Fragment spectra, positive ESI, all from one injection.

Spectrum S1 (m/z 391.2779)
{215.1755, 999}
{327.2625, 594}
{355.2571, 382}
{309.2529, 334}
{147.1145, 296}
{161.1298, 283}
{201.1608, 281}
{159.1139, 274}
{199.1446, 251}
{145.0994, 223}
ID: Mass differences fit 2 H2O to 355.2571, CH2O2 + H2O to 327.2625. No confident formula. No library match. Elutes at 5.9 min.

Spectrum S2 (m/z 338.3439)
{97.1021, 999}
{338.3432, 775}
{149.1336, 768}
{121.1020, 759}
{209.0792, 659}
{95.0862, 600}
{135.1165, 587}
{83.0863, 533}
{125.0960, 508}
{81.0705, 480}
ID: C22H44NO+; most likely C22H43NO as [M+H]+. No structure assigned. Elutes at 9.6 min.
Assigned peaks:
  338.3432 C22H44NO+ precursor
  149.1336 C11H17+
  135.1165 C10H15+
  125.0960 C8H13O+
  121.1020 C9H13+
  97.1021 C7H13+
  95.0862 C7H11+
  83.0863 C6H11+
  81.0705 C6H9+

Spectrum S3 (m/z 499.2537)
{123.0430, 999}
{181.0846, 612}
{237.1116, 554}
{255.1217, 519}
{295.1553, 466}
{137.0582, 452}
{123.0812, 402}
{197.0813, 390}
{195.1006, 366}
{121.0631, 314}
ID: Tentative formulas, best first: C23H40NaO10+ 0.09. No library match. Elutes at 9.6 min.

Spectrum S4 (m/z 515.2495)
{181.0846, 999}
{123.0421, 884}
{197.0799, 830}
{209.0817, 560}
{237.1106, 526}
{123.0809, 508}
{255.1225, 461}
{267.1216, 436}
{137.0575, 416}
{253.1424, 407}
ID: Best ion formula, uncertain: C21H35N6O9+. This spectrum alone may not be enough to confirm it. Elutes at 7.6 min.
Assigned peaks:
  123.0809 C8H11O+

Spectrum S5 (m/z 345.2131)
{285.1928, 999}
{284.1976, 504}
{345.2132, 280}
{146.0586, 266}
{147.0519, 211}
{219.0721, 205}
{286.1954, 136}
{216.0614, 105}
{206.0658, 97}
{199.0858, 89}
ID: Mass differences fit C2H4O2 to 285.1928. No confident formula. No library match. Elutes at 5.8 min.

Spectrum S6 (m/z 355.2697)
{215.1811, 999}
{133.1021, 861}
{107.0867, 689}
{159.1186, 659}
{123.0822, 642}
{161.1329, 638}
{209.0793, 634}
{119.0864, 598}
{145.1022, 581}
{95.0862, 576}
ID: Fragments with one fitting formula: 145.1022 C11H13+, 133.1021 C10H13+, 123.0822 C8H11O+, 119.0864 C9H11+, 107.0867 C8H11+, 95.0862 C7H11+. Tentative formulas, best first: C21H39O2S+ 0.49. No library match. Elutes at 7.7 min.

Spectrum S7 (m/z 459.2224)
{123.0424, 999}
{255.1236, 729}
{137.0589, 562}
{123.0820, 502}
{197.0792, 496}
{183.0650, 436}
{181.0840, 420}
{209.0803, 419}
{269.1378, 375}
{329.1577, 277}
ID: No confident formula. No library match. Elutes at 9.8 min.

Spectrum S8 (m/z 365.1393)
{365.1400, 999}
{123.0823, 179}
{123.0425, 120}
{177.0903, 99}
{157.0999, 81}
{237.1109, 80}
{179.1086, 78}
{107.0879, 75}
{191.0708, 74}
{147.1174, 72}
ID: Best ion formula, uncertain: C20H22NaO5+. Elutes at 7.2 min.
Assigned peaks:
  365.1400 C20H22NaO5+ precursor
  179.1086 C11H15O2+
  177.0903 C9H14NaO2+
  147.1174 C11H15+
  123.0823 C8H11O+
  123.0425 C5H8NaO2+

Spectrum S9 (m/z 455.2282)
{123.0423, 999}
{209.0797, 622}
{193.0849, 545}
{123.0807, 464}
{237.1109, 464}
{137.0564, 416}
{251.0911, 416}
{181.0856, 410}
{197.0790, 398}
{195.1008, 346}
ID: C21H36NaO9+; most likely C21H36O9 as [M+Na]+. No structure assigned. Elutes at 9.8 min.
Assigned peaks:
  251.0911 C11H16NaO5+
  237.1109 C11H18NaO4+
  209.0797 C9H14NaO4+
  197.0790 C8H14NaO4+
  195.1008 C9H16NaO3+
  193.0849 C9H14NaO3+
  123.0807 C8H11O+
  123.0423 C5H8NaO2+

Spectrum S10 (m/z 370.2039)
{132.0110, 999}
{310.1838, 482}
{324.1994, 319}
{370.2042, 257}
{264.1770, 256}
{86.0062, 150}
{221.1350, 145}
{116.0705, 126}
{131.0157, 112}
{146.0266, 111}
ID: C19H32NO4S+; most likely C19H31NO4S as [M+H]+. No structure assigned. Elutes at 5.7 min.
Assigned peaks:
  370.2042 C19H32NO4S+ precursor
  324.1994 C18H30NO2S+ (loss of CH2O2)
  310.1838 C17H28NO2S+ (loss of C2H4O2)
  264.1770 C19H22N+
  221.1350 C17H17+
  146.0266 C5H8NO2S+
  132.0110 C4H6NO2S+
  131.0157 C5H7O2S+
  116.0705 C5H10NO2+
  86.0062 C3H4NS+

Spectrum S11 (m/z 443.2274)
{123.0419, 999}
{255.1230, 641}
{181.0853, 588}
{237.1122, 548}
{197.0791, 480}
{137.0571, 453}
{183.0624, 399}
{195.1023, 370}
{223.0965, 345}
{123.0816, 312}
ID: Best ion formula, uncertain: C20H36NaO9+. This scan alone may not settle the call. Elutes at 9.7 min.
Assigned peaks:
  197.0791 C8H14NaO4+
  195.1023 C11H15O3+
  183.0624 C7H12NaO4+
  181.0853 C8H14NaO3+
  137.0571 C6H10NaO2+
  123.0816 C8H11O+
  123.0419 C5H8NaO2+

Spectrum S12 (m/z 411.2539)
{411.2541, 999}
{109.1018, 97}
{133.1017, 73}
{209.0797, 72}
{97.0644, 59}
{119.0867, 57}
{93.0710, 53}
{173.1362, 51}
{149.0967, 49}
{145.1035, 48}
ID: Tentatively 3,12-Diketocholanic acid, CC(CCC(=O)O)C1CCC2C3CCC4CC(=O)CCC4(C)C3CC(=O)C12C (C24H36O4, [M+Na]+). This scan alone may not settle the call. Elutes at 6.3 min.
Assigned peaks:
  411.2541 C24H36NaO4+ precursor
  209.0797 C9H14NaO4+
  149.0967 C10H13O+
  145.1035 C11H13+
  133.1017 C10H13+
  119.0867 C9H11+
  109.1018 C8H13+
  93.0710 C7H9+
Ranked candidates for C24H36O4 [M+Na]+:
  3,12-Diketocholanic acid, CC(CCC(=O)O)C1CCC2C3CCC4CC(=O)CCC4(C)C3CC(=O)C12C 0.51
  not listed 0.49

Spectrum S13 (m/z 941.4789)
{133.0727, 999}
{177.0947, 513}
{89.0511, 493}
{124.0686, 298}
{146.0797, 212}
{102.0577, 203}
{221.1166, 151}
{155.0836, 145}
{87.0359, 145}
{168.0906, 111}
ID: Best ion formula, uncertain: C48H77O14S2+. Another ion of the same compound would help confirm this. Some main peaks are unassigned, so the spectrum may be mixed. Elutes at 5.5 min.

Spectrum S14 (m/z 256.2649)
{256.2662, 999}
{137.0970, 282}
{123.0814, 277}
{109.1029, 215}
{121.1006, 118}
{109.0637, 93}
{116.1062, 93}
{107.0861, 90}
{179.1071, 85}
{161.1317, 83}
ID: Composition C16H34NO+; not identified further. This scan alone may not settle the call. Elutes at 8.2 min.

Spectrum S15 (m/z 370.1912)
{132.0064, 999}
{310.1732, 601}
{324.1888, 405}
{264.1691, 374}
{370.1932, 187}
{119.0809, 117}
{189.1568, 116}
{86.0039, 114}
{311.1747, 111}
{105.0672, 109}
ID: Fragments with one fitting formula: 119.0809 C4H11N2O2+. No confident formula. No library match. Elutes at 5.6 min.

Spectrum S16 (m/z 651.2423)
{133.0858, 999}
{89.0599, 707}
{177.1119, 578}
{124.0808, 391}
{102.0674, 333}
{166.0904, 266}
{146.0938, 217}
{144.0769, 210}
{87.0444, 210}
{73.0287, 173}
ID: Fragments with one fitting formula: 89.0599 C4H9O2+, 87.0444 C4H7O2+, 73.0287 C3H5O2+. Possible markers: 89.0599 (polyethylene glycol unit). No confident formula. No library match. Elutes at 5.7 min.

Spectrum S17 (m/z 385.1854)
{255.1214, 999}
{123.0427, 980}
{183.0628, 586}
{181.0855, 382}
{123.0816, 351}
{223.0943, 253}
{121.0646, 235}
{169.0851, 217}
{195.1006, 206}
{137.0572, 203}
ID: Best ion formula, uncertain: C17H30NaO8+. Elutes at 9.4 min.
Assigned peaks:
  255.1214 C11H20NaO5+
  223.0943 C10H16NaO4+
  195.1006 C9H16NaO3+
  183.0628 C7H12NaO4+
  169.0851 C7H14NaO3+
  137.0572 C6H10NaO2+
  123.0816 C8H11O+
  123.0427 C5H8NaO2+

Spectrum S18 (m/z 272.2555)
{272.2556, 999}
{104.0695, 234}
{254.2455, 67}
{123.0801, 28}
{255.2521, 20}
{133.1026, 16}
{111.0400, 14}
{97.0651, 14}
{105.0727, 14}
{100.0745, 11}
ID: Mass differences fit H2O to 254.2455. No confident formula. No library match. Elutes at 5.9 min.

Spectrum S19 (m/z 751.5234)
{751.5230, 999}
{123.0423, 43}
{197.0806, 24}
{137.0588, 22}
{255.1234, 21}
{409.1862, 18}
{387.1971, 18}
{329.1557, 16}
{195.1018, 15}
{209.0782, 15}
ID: Best ion formula, uncertain: C37H76NaO13+. Another ion of the same compound would help confirm this. Elutes at 7.6 min.

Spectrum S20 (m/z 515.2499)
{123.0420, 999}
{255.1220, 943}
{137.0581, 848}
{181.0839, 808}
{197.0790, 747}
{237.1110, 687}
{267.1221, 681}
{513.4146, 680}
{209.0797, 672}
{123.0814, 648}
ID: Best ion formula, uncertain: C21H35N6O9+. This spectrum alone may not be enough to confirm it. Elutes at 9.8 min.
Assigned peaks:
  123.0814 C8H11O+

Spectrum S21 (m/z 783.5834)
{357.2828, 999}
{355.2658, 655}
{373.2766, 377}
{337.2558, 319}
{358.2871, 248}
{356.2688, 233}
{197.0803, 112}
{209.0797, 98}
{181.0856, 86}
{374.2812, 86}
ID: Tentatively CC(CCC(=O)O)C1CCC2C3C(O)CC4CC(OC(=O)CCC(C)C5CCC6C7C(O)CC8CC(O)CCC8(C)C7CC(O)C56C)CCC4(C)C3CCC12C or a related isomer (C48H78O8, [M+H]+). This scan alone may not settle the call. Elutes at 6.5 min.
Assigned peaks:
  373.2766 C24H37O3+
  357.2828 C24H37O2+
  355.2658 C24H35O2+
  337.2558 C24H33O+
  197.0803 C10H13O4+
  181.0856 C10H13O3+
Ranked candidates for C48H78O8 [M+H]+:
  CC(CCC(=O)O)C1CCC2C3C(O)CC4CC(OC(=O)CCC(C)C5CCC6C7C(O)CC8CC(O)CCC8(C)C7CC(O)C56C)CCC4(C)C3CCC12C 0.31
  CC(CCC(=O)OC1CCC2(C)C(C1)CC(O)C1C2CC(O)C2(C)C(C(C)CCC(=O)O)CCC12)C1CCC2C3CCC4CC(O)CCC4(C)C3CC(O)C12C 0.08
  CC(CCC(=O)OC1CCC2(C)C(C1)CC(O)C1C2CC(O)C2(C)C(C(C)CCC(=O)O)CCC12)C1CCC2C3C(O)CC4CC(O)CCC4(C)C3CCC12C 0.05
  not listed 0.56

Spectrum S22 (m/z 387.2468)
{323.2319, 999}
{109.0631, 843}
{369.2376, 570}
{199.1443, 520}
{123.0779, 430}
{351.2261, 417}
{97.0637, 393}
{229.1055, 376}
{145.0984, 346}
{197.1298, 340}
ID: Mass differences fit H2O to 369.2376, 2 H2O to 351.2261, CH2O2 + H2O to 323.2319. No confident formula. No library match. Elutes at 5.8 min.

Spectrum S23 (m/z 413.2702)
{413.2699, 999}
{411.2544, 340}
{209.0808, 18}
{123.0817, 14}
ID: Best ion formula, uncertain: C24H38NaO4+. This scan alone may not settle the call. Elutes at 6.2 min.

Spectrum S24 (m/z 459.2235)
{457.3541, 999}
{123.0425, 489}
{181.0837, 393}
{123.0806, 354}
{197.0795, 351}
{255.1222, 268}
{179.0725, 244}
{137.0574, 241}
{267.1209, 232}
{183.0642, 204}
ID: Best ion formula, uncertain: C20H36NaO10+. Another ion of the same compound would help confirm this. Elutes at 8.1 min.
Assigned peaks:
  267.1209 C12H20NaO5+
  197.0795 C8H14NaO4+
  183.0642 C7H12NaO4+
  181.0837 C8H14NaO3+
  179.0725 C10H11O3+
  137.0574 C6H10NaO2+
  123.0806 C8H11O+
  123.0425 C5H8NaO2+

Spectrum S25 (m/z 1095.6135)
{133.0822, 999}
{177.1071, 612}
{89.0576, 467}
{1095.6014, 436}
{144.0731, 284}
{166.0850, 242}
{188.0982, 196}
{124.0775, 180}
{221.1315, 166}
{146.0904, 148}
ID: Best ion formula, uncertain: C48H96NaO25+. Another ion of the same compound would help confirm this. Elutes at 5.6 min.

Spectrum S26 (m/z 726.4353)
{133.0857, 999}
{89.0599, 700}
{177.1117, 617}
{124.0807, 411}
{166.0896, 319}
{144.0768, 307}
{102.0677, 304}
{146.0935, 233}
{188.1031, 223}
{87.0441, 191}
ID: Fragments with one fitting formula: 89.0599 C4H9O2+, 87.0441 C4H7O2+. Possible markers: 89.0599 (polyethylene glycol unit). No confident formula. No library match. Elutes at 5.7 min.

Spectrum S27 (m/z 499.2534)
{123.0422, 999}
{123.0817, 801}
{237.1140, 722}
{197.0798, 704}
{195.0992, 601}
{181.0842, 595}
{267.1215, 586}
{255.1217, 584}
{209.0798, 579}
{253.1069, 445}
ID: No confident formula. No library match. Elutes at 8.0 min.

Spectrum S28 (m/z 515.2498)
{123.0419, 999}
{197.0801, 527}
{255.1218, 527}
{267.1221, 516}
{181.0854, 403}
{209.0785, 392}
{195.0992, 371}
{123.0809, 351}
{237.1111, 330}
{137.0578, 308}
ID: Best ion formula, uncertain: C21H35N6O9+. This spectrum alone may not be enough to confirm it. Elutes at 9.2 min.
Assigned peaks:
  197.0801 C6H9N6O2+
  123.0809 C8H11O+

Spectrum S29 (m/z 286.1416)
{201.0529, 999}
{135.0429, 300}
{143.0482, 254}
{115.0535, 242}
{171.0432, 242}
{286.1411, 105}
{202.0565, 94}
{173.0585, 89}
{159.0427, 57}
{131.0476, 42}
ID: Tentative formulas, best first: C12H20N3O5+ 0.26. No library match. Elutes at 6.0 min.

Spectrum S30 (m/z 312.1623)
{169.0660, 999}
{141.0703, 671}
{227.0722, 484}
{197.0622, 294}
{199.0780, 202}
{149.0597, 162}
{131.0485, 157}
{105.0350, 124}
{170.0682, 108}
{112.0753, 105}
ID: Tentatively Piperettine, O=C(C=CC=CC=Cc1ccc2c(c1)OCO2)N1CCCCC1 (C19H21NO3, [M+H]+). Class: Benzodioxoles. Elutes at 6.5 min.
Assigned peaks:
  227.0722 C14H11O3+ (loss of C5H11N)
  199.0780 C13H11O2+
  197.0622 C13H9O2+
  169.0660 C12H9O+
  149.0597 C9H9O2+
  141.0703 C11H9+
  131.0485 C9H7O+
  112.0753 C6H10NO+
  105.0350 C7H5O+
Ranked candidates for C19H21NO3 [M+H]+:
  Piperettine, O=C(C=CC=CC=Cc1ccc2c(c1)OCO2)N1CCCCC1 0.70
  not listed 0.30

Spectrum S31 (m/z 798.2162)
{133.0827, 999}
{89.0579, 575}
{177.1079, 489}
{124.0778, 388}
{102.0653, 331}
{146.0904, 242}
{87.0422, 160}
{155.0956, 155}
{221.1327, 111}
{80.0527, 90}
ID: Fragments with one fitting formula: 124.0778 C7H10NO+, 102.0653 C3H8N3O+. No confident formula. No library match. Elutes at 5.4 min.

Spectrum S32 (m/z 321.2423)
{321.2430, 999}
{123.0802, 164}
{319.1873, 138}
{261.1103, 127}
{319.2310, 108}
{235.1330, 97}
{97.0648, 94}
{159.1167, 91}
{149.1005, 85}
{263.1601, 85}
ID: Best ion formula, uncertain: C20H33O3+. This scan alone may not settle the call. Elutes at 7.8 min.

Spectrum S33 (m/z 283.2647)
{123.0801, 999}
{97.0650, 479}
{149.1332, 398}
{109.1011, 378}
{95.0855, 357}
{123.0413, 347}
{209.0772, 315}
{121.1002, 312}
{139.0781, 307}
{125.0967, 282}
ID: Best ion formula, uncertain: C18H35O2+. Elutes at 8.9 min.

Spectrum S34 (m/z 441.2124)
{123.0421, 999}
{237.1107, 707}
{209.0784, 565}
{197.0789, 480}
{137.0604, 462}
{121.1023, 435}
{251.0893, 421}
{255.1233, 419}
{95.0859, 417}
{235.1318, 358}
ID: C20H34NaO9+; most likely C20H34O9 as [M+Na]+. No structure assigned. This scan alone may not settle the call. Elutes at 8.0 min.
Assigned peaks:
  251.0893 C11H16NaO5+
  237.1107 C11H18NaO4+
  235.1318 C12H20NaO3+
  209.0784 C9H14NaO4+
  197.0789 C8H14NaO4+
  137.0604 C8H9O2+
  123.0421 C5H8NaO2+
  121.1023 C9H13+
  95.0859 C7H11+

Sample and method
Organism: Homo sapiens
Acquired on: maXis
Method: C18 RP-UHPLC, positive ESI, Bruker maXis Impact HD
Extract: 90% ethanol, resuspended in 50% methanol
Material: feces (swab extract)
Data set: feeding study
